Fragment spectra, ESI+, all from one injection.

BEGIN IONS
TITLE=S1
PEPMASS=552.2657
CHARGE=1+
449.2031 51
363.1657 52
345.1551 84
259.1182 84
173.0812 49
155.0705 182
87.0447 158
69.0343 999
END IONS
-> [M+NH4]+ of C24H38O13, probably CC(O)CC(=O)OC(C)CC(=O)OC(C)CC(=O)OC(C)CC(=O)OC(C)CC(=O)OC(C)CC(=O)O. Likely class: Carboxylic acids and derivatives. Retention time: 17.6 min.
Assigned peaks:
- m/z 449.2031 C20H33O11+
- m/z 363.1657 C16H27O9+
- m/z 345.1551 C16H25O8+
- m/z 259.1182 C12H19O6+
- m/z 173.0812 C8H13O4+
- m/z 155.0705 C8H11O3+
- m/z 87.0447 C4H7O2+
- m/z 69.0343 C4H5O+
Ranked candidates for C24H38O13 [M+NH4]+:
- CC(O)CC(=O)OC(C)CC(=O)OC(C)CC(=O)OC(C)CC(=O)OC(C)CC(=O)OC(C)CC(=O)O (0.78)
- not listed (0.22)

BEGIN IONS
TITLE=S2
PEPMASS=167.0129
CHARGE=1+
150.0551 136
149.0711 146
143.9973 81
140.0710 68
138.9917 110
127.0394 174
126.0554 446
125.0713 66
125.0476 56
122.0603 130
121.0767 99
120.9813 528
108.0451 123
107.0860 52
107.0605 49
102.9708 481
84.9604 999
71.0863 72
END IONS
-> Likely calcium adduct ion: CaC5H7N2O2+. Retention time: 17.6 min.

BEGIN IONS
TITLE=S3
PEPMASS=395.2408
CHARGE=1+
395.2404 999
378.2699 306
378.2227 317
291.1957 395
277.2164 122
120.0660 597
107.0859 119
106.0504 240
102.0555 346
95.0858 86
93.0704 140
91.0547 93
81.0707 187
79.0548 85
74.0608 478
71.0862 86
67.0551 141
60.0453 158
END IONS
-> Best ion formula, uncertain: C20H36NaO6+. The call may need more than this one scan. Some main peaks are unassigned, so the spectrum may be mixed. Retention time: 17.6 min.

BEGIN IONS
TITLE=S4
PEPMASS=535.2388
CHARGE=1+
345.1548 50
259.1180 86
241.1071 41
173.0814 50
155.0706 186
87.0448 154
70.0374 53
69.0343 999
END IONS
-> [M+H]+ of C24H38O13, probably CC(O)CC(=O)OC(C)CC(=O)OC(C)CC(=O)OC(C)CC(=O)OC(C)CC(=O)OC(C)CC(=O)O. Retention time: 17.6 min.
Assigned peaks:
- m/z 259.1180 C12H19O6+
- m/z 241.1071 C12H17O5+
- m/z 173.0814 C8H13O4+
- m/z 155.0706 C8H11O3+
- m/z 87.0448 C4H7O2+
- m/z 69.0343 C4H5O+
Ranked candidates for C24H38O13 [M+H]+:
- CC(O)CC(=O)OC(C)CC(=O)OC(C)CC(=O)OC(C)CC(=O)OC(C)CC(=O)OC(C)CC(=O)O (0.72)
- not listed (0.28)

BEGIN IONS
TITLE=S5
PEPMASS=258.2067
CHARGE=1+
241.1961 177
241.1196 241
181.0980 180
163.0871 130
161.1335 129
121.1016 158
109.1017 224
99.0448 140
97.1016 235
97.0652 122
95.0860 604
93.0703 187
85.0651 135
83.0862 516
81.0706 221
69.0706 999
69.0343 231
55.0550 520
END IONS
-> C14H28NO3+; most likely C14H24O3 as [M+NH4]+. No structure assigned. Retention time: 17.6 min.
Assigned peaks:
- m/z 161.1335 C12H17+ loss of C2H11NO3
- m/z 121.1016 C9H13+
- m/z 109.1017 C8H13+
- m/z 99.0448 C5H7O2+
- m/z 97.1016 C7H13+
- m/z 97.0652 C6H9O+
- m/z 95.0860 C7H11+
- m/z 93.0703 C7H9+
- m/z 85.0651 C5H9O+
- m/z 83.0862 C6H11+
- m/z 81.0706 C6H9+
- m/z 69.0706 C5H9+
- m/z 69.0343 C4H5O+
- m/z 55.0550 C4H7+

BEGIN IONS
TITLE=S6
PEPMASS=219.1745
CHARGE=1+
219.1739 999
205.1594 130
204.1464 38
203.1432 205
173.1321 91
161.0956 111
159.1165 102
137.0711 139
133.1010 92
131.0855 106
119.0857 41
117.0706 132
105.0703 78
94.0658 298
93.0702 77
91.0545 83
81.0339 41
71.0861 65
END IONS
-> Composition C15H23O+; not identified further. Retention time: 17.6 min.
Assigned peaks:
- m/z 219.1739 C15H23O+ (precursor)
- m/z 205.1594 C14H21O+ loss of CH2
- m/z 203.1432 C14H19O+ loss of CH4
- m/z 133.1010 C10H13+ loss of C5H10O
- m/z 131.0855 C10H11+ loss of C5H12O
- m/z 119.0857 C9H11+
- m/z 117.0706 C9H9+
- m/z 105.0703 C8H9+
- m/z 93.0702 C7H9+
- m/z 91.0545 C7H7+
- m/z 81.0339 C5H5O+
- m/z 71.0861 C5H11+

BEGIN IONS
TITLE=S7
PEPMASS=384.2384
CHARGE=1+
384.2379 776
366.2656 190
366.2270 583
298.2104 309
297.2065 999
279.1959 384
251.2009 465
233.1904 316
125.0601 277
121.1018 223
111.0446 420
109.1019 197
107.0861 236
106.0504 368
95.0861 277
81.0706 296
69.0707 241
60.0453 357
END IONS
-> C20H34NO6+; most likely C20H33NO6 as [M+H]+. No structure assigned. Retention time: 17.6 min.
Assigned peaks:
- m/z 384.2379 C20H34NO6+ (precursor)
- m/z 297.2065 C17H29O4+ loss of C3H5NO2
- m/z 279.1959 C17H27O3+
- m/z 251.2009 C16H27O2+
- m/z 233.1904 C16H25O+
- m/z 125.0601 C7H9O2+
- m/z 121.1018 C9H13+
- m/z 111.0446 C6H7O2+
- m/z 109.1019 C8H13+
- m/z 107.0861 C8H11+
- m/z 106.0504 C3H8NO3+
- m/z 95.0861 C7H11+
- m/z 81.0706 C6H9+
- m/z 69.0707 C5H9+
- m/z 60.0453 C2H6NO+

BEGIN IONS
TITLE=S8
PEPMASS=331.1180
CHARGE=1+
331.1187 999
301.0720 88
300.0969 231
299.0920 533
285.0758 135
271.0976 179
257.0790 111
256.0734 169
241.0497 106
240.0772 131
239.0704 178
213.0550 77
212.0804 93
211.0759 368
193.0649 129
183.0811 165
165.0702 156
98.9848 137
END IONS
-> C18H19O6+; most likely C18H18O6 as [M+H]+. No structure assigned. Retention time: 17.6 min.
Assigned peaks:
- m/z 331.1187 C18H19O6+ (precursor)
- m/z 301.0720 C16H13O6+ loss of C2H6
- m/z 299.0920 C17H15O5+ loss of CH4O
- m/z 271.0976 C16H15O4+ loss of C2H4O2
- m/z 256.0734 C15H12O4+•
- m/z 241.0497 C14H9O4+ loss of C4H10O2
- m/z 239.0704 C15H11O3+ loss of C3H8O3
- m/z 213.0550 C13H9O3+
- m/z 211.0759 C14H11O2+
- m/z 193.0649 C14H9O+
- m/z 183.0811 C13H11O+
- m/z 165.0702 C13H9+

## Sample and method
Organism: Cyrtopodium glutiniferum
Mass spectrometer: Q Exactive Plus
Study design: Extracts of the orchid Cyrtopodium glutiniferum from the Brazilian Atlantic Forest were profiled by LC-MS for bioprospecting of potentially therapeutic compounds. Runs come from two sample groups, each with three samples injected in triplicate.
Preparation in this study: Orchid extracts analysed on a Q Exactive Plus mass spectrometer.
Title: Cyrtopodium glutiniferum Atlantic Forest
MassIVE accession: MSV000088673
